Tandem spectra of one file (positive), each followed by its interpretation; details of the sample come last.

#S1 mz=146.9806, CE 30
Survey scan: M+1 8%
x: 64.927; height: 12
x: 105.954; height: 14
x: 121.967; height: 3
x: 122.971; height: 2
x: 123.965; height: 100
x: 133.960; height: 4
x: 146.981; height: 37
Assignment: Likely magnesium adduct ion: MgC2H4N2O2Cl+. Estimated probability 0.69. tR 426 s.

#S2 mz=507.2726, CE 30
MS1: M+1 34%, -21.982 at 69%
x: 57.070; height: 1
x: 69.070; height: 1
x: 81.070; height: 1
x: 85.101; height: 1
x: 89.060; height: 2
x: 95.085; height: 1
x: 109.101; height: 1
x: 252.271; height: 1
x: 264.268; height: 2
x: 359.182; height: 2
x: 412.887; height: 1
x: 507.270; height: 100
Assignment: By mass alone: 109.101 C8H13+, 95.085 C7H11+, 89.060 C4H9O2+, 85.101 C6H13+, 81.070 C6H9+, 69.070 C5H9+, 57.070 C4H9+. No confident formula. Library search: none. tR 428 s.

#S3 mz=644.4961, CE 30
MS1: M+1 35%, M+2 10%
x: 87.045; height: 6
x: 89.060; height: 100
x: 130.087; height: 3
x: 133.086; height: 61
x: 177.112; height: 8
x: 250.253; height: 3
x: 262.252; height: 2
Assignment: Fragment formulas: 133.086 C6H13O3+, 89.060 C4H9O2+. Ion C32H70NO11+, likely [M+NH4]+ of C32H66O11; structure open. Estimated probability 0.87. tR 429 s.
Chance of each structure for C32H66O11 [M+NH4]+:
CCCCCCCCCCCCOCCOCCOCCOCCOCCOCCOCCOCCOCCOCCO 0.37
CC(C)CC(C)CC(CC(C)C)OCCOCCOCCOCCOCCOCCOCCOCCOCCOCCO 0.06
CCCCCCCCCCC(C)OCCOCCOCCOCCOCCOCCOCCOCCOCCOCCO (in silico) 0.04
other 0.53

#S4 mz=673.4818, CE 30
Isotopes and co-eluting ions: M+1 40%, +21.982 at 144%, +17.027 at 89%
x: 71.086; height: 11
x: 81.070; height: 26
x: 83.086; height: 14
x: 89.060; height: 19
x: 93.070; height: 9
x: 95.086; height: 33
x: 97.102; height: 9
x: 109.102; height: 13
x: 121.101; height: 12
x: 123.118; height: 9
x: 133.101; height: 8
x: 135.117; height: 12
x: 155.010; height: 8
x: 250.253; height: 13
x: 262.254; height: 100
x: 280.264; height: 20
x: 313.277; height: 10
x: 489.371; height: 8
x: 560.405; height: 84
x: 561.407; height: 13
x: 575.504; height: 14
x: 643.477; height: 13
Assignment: Precursor loses H3PO4 to 575.504. The ion is C37H70O8P+. A better scan would help confirm this. tR 429 s.

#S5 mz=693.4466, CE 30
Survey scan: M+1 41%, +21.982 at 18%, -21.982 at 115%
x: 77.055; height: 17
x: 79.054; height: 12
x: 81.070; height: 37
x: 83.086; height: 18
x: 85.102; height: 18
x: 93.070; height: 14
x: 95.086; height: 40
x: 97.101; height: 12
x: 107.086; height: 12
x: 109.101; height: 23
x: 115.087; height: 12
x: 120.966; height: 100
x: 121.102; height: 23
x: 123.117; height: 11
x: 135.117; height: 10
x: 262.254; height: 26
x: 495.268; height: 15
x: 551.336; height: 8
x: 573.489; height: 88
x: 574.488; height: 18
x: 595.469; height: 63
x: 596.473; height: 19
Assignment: Precursor loses H3PO4 to 595.469. Peaks explained: 595.469 C37H64NaO4+, 95.086 C7H11+, 81.070 C6H9+. The ion is C37H67NaO8P+. tR 430 s.

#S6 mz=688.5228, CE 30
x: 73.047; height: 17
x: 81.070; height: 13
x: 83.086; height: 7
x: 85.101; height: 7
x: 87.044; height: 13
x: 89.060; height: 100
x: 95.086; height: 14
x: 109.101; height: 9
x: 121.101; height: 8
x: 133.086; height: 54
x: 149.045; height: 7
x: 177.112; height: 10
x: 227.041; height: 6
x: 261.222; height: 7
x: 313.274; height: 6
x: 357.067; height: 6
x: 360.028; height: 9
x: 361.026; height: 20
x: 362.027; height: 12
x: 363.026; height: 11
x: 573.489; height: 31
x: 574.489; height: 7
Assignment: Ion C34H74NO12+, likely [M+NH4]+ of C34H70O12; structure open. A better scan would help confirm this. Estimated probability 0.70. The spectrum may be mixed. tR 430 s.
Chance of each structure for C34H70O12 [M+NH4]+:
CCCCCCCCCCCCOCCOCCOCCOCCOCCOCCOCCOCCOCCOCCOCCO 0.11
other 0.89

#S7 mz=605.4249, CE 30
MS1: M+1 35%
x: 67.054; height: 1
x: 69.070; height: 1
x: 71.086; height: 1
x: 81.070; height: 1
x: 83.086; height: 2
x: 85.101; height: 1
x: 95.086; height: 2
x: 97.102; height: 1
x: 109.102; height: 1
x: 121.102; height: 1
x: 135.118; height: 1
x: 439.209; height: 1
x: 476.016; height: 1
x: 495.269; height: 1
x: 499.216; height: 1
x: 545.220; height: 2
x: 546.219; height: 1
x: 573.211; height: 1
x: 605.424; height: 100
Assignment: [M+Na]+ of C30H62O10; probably Polidocanol, CCCCCCCCCCCCOCCOCCOCCOCCOCCOCCOCCOCCOCCO or a near isomer. Class: Organooxygen compounds. This ion alone may not settle the call. Estimated probability 0.82. tR 430 s.

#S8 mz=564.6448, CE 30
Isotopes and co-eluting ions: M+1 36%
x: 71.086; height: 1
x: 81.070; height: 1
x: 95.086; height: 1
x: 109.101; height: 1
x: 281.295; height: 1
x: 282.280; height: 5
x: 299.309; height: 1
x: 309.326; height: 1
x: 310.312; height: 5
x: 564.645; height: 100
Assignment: By mass alone: 109.101 C8H13+, 95.086 C7H11+, 81.070 C6H9+, 71.086 C5H11+. No confident formula. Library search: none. tR 430 s.

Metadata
Acquired on: Thermo Orbitrap Exploris 120
Strain: isolate A40
Group: psychrophile
Material: sterilized milk culture
Method: positive ion mode
Treatment: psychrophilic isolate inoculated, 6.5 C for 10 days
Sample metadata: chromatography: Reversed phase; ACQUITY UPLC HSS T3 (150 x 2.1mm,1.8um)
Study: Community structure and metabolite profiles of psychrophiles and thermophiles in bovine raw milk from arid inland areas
